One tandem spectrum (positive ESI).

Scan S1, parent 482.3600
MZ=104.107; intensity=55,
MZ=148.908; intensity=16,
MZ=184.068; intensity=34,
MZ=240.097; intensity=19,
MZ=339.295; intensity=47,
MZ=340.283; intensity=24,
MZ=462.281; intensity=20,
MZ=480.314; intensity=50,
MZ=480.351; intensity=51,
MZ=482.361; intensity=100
Tentative composition C24H53NO6P+. This spectrum alone may not be enough to confirm it. Much of the strong signal is not assigned to this ion. Eluted at 284 s.

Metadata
Source: Mus musculus
Acquired on: maXis
Sample: health: autism spectrum disorder model
Project: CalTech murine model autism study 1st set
